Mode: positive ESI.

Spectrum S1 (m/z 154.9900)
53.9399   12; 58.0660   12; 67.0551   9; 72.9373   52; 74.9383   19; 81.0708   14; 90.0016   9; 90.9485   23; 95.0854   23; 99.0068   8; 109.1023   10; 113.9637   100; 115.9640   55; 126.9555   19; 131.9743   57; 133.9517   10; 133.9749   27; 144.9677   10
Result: Reads as inorganic or metal-containing ion. Estimated probability 0.80. Observed at 4.6 min.

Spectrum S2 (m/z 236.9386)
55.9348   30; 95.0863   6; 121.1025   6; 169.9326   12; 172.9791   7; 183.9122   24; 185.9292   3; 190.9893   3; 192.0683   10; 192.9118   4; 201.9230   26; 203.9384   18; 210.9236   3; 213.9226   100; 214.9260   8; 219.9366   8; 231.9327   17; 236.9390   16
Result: Reads as inorganic or metal-containing ion. Estimated probability 0.80. Observed at 4.7 min.

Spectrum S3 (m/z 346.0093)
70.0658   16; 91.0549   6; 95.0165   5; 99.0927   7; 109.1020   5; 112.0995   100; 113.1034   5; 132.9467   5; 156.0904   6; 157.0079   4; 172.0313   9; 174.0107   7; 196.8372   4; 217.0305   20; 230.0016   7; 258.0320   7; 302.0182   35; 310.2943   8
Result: Precursor loses CO2 to 302.0182. Small ions: 99.0927 C5H11N2+, 91.0549 C7H7+, 70.0658 C4H8N+. Often a marker: 70.0658 (proline immonium); isomers are possible. Formula: undetermined. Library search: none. Observed at 4.7 min.

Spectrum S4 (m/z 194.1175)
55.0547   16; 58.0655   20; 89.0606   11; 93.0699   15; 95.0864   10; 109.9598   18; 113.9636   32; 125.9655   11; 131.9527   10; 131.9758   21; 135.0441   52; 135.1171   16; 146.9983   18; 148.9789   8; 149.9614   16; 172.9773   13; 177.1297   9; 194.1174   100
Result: C11H16NO2+; most likely C11H15NO2 as [M+H]+. No structure assigned. Observed at 4.7 min.

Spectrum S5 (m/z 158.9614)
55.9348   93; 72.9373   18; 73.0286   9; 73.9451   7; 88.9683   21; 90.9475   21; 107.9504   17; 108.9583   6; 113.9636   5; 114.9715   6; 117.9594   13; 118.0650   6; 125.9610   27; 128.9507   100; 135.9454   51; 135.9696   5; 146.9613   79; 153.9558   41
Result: Reads as inorganic or metal-containing ion. Estimated probability 0.80. Observed at 4.7 min.

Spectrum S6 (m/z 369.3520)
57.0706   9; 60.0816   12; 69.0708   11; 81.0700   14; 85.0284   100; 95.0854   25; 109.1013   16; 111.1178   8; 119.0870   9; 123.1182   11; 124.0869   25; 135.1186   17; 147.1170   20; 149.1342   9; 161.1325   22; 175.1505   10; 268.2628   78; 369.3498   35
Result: The ion is C27H45+. This scan alone may not settle the call. Much of the strong signal is not assigned to this ion. Observed at 4.8 min.

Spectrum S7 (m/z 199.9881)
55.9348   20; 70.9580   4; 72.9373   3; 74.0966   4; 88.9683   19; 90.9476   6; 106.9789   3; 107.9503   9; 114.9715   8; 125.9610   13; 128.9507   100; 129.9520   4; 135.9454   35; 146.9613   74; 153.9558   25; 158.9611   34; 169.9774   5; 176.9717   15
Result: Reads as inorganic or metal-containing ion. Estimated probability 0.80. Observed at 4.8 min.

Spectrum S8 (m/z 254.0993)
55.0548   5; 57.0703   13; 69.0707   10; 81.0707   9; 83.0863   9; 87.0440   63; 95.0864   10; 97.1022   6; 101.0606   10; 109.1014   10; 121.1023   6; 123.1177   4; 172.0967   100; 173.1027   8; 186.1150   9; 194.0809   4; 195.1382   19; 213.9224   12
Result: [M+Na]+ of C10H17NO5; best candidate, uncertain: 2-[acetyl(2-acetyloxyethyl)amino]ethyl acetate, CC(=O)OCCN(CCOC(C)=O)C(C)=O. Estimated probability 0.64. Observed at 4.9 min.
Candidates for C10H17NO5 [M+Na]+, with the chance of each: 2-[acetyl(2-acetyloxyethyl)amino]ethyl acetate, CC(=O)OCCN(CCOC(C)=O)C(C)=O, p=64% | none of these, p=36%
Peak formulas, by exact mass: m/z 172.0967 C8H14NO3+ | m/z 123.1177 C9H15+ | m/z 109.1014 C8H13+ | m/z 101.0606 C5H9O2+ | m/z 95.0864 C7H11+ | m/z 87.0440 C4H7O2+ | m/z 83.0863 C6H11+ | m/z 81.0707 C6H9+ | m/z 69.0707 C5H9+ | m/z 57.0703 C4H9+ | m/z 55.0548 C4H7+

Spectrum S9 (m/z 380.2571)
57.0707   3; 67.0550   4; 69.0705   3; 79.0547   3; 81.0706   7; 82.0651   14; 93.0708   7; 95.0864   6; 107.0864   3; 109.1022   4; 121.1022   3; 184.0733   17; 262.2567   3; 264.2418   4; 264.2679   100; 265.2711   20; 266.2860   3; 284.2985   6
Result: Tentative composition C18H39NO5P+. This scan alone may not settle the call. Observed at 5.0 min.

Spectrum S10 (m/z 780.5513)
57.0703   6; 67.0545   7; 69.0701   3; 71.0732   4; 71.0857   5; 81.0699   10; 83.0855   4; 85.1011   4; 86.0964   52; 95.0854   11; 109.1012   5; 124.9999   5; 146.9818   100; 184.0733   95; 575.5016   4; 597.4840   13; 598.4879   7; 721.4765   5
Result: Tentative composition C44H79NO8P+. Class: Glycerophospholipids. Estimated probability 0.69. Observed at 5.2 min.
Peak formulas, by exact mass: m/z 721.4765 C41H70O8P+ | m/z 184.0733 C5H15NO4P+ | m/z 124.9999 C2H6O4P+ | m/z 109.1012 C8H13+ | m/z 95.0854 C7H11+ | m/z 86.0964 C5H12N+ | m/z 81.0699 C6H9+ | m/z 71.0857 C5H11+ | m/z 67.0545 C5H7+ | m/z 57.0703 C4H9+

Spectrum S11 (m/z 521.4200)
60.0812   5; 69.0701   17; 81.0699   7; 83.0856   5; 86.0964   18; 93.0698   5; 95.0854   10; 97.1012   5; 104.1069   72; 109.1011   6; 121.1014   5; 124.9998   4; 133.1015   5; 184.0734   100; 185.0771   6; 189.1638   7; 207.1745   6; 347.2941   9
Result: Small ions: 133.1015 C10H13+, 121.1014 C9H13+, 109.1011 C8H13+, 104.1069 C5H14NO+, 97.1012 C7H13+, 95.0854 C7H11+, 93.0698 C7H9+, 86.0964 C5H12N+, 83.0856 C6H11+, 81.0699 C6H9+, 69.0701 C5H9+. Often a marker: 104.1069 (choline); isomers are possible. Formula: undetermined. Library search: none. Observed at 5.4 min.

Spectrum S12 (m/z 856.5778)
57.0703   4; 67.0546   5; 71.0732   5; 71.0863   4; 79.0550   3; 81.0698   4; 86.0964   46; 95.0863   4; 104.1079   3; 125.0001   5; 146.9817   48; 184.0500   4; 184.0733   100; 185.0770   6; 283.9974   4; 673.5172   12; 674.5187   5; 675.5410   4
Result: Tentative composition C48H84NNaO8P+. Class: Glycerophospholipids. Estimated probability 0.52. Observed at 5.5 min.
Peak formulas, by exact mass: m/z 146.9817 C2H5NaO4P+ | m/z 86.0964 C5H12N+ | m/z 67.0546 C5H7+ | m/z 57.0703 C4H9+

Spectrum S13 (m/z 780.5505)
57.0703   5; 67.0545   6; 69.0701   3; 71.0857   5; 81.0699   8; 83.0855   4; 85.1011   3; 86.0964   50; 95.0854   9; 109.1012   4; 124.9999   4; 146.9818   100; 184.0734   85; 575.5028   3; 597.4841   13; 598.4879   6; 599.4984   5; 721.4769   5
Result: Tentative composition C44H79NO8P+. Class: Glycerophospholipids. Estimated probability 0.69. Observed at 5.5 min.
Peak formulas, by exact mass: m/z 721.4769 C41H70O8P+ | m/z 184.0734 C5H15NO4P+ | m/z 109.1012 C8H13+ | m/z 95.0854 C7H11+ | m/z 86.0964 C5H12N+ | m/z 81.0699 C6H9+ | m/z 71.0857 C5H11+ | m/z 67.0545 C5H7+ | m/z 57.0703 C4H9+

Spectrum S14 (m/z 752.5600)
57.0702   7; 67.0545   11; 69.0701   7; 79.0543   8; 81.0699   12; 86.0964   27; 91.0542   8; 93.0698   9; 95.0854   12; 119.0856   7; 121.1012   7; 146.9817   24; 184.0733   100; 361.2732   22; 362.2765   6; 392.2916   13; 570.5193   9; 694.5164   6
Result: The ion is C43H79NO7P+. Class: Glycerophospholipids. This scan alone may not settle the call. Estimated probability 0.96. Observed at 5.5 min.
Peak formulas, by exact mass: m/z 694.5164 C40H73NO6P+ | m/z 392.2916 C20H43NO4P+ | m/z 361.2732 C23H37O3+ | m/z 184.0733 C5H15NO4P+ | m/z 121.1012 C9H13+ | m/z 119.0856 C9H11+ | m/z 95.0854 C7H11+ | m/z 93.0698 C7H9+ | m/z 91.0542 C7H7+ | m/z 86.0964 C5H12N+ | m/z 81.0699 C6H9+ | m/z 79.0543 C6H7+ | m/z 69.0701 C5H9+ | m/z 67.0545 C5H7+ | m/z 57.0702 C4H9+

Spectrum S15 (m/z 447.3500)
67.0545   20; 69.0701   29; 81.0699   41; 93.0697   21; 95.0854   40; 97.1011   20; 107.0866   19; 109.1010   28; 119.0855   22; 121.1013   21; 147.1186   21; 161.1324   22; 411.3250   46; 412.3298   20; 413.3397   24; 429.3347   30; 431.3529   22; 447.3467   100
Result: Small ions: 161.1324 C12H17+, 121.1013 C9H13+, 119.0855 C9H11+, 109.1010 C8H13+, 97.1011 C7H13+, 95.0854 C7H11+, 93.0697 C7H9+, 81.0699 C6H9+, 69.0701 C5H9+, 67.0545 C5H7+. Formula: undetermined. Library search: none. Observed at 5.6 min.

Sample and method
Organism: Homo sapiens
MS platform: Q Exactive
Preparation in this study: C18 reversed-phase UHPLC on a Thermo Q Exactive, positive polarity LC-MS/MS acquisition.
Material: blood plasma
Method: C18 RP-UHPLC, positive mode, Q Exactive
Dataset: ONR HumanStudy
